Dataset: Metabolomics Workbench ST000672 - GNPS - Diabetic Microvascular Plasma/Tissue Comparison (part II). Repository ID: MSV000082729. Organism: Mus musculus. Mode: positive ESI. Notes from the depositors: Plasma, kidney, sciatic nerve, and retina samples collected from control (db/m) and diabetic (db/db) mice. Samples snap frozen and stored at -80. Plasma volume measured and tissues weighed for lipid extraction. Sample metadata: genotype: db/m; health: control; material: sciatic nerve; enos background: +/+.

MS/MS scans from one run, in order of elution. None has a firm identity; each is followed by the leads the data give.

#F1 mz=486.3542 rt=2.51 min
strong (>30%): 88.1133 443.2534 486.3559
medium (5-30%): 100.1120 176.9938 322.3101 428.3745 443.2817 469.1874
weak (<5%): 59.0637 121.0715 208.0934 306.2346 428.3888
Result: Fragments with one fitting formula: 100.1120 C6H14N+, 88.1133 C5H14N+. Formula: undetermined. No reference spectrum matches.

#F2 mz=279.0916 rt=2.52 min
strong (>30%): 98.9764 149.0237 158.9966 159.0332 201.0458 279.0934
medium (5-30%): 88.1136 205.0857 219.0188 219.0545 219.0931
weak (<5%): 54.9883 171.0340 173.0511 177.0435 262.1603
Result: Reads as metal adduct ion.

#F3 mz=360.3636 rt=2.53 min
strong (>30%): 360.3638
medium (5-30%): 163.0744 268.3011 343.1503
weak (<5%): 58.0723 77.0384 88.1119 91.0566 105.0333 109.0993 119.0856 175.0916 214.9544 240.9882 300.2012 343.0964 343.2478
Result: The ion is C25H46N+.

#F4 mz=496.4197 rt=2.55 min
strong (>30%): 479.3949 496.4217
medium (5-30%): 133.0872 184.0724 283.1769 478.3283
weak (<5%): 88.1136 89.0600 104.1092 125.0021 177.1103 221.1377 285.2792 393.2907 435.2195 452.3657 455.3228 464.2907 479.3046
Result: Neutral losses: NH3 to 479.3949. Fragments with one fitting formula: 133.0872 C6H13O3+, 89.0600 C4H9O2+. Formula: undetermined. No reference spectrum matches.

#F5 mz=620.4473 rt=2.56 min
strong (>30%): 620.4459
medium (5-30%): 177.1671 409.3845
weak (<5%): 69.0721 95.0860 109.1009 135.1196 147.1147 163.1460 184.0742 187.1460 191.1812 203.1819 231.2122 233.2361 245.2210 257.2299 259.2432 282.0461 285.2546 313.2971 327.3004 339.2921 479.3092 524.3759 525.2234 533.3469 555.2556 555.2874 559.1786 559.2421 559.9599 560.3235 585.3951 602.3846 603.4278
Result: Fragments with one fitting formula: 109.1009 C8H13+, 95.0860 C7H11+. Formula: undetermined. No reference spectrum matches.

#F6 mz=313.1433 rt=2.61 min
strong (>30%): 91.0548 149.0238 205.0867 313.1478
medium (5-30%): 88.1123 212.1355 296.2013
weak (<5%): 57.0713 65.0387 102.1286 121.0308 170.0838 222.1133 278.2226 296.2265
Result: Fragments with one fitting formula: 91.0548 C7H7+, 88.1123 C5H14N+. Commonly read as 91.0548 (benzyl or tropylium), though other structures fit. Formula: undetermined. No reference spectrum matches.

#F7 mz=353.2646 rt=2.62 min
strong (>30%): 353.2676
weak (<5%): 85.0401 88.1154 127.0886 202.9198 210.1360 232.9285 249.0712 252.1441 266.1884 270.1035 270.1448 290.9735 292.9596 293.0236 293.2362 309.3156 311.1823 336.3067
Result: Ion formula probably C19H38NaO4+. This ion alone may not settle the call.

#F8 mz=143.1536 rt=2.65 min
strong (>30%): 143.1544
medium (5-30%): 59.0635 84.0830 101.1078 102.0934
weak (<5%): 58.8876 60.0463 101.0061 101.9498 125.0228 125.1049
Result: Neutral losses: C3H6 to 101.1078. Fragments with one fitting formula: 101.1078 C5H13N2+. Formula: undetermined. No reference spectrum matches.

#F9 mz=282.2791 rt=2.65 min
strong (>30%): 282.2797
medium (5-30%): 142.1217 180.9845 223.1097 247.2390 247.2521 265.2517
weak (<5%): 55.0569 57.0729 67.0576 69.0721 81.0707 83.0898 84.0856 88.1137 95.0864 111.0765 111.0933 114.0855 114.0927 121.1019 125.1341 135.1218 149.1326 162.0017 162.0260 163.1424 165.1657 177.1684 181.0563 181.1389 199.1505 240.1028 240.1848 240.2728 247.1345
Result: The ion is C18H36NO+.

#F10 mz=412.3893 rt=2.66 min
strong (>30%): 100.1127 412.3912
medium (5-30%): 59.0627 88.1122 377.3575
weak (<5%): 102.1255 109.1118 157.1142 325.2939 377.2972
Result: Fragments with one fitting formula: 100.1127 C6H14N+, 88.1122 C5H14N+. Formula: undetermined. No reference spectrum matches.

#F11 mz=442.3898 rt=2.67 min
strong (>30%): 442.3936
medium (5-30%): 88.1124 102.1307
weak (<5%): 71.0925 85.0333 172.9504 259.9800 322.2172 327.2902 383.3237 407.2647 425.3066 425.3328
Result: C26H52NO4+; most likely C26H51NO4 as [M+H]+. No structure assigned.

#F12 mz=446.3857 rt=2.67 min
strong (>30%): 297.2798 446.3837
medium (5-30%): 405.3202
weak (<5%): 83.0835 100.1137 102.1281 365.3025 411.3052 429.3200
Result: Ranked ion formulas (unconfirmed): C25H52NO5+ (score 0.40, explains 44%). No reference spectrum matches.

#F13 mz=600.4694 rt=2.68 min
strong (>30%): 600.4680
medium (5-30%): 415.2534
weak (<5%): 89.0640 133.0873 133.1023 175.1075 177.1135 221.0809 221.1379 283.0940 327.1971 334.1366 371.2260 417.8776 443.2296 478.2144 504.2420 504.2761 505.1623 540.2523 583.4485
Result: [M+NH4]+ of C30H62O10; a weak lead is Polidocanol, CCCCCCCCCCCCOCCOCCOCCOCCOCCOCCOCCOCCOCCO or something close to it. Class: Organooxygen compounds.
Assigned peaks: m/z 133.0873 C6H13O3+ | m/z 177.1135 C8H17O4+ | m/z 221.0809 C12H13O4+ | m/z 221.1379 C10H21O5+ | m/z 415.2534 C18H39O10+ | m/z 600.4680 precursor
Chance of each structure for C30H62O10 [M+NH4]+: 46% Polidocanol, CCCCCCCCCCCCOCCOCCOCCOCCOCCOCCOCCOCCOCCO | 4% CCCCCCCCCCC(C)OCCOCCOCCOCCOCCOCCOCCOCCOCCO (in silico) | 50% other

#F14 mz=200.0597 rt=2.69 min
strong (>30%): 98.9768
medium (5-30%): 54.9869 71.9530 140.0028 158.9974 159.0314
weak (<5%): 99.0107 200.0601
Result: Likely calcium adduct ion: CaC7H14NO3+.

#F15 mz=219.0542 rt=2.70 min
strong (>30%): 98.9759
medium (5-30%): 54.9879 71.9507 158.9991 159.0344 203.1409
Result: Reads as metal adduct ion.
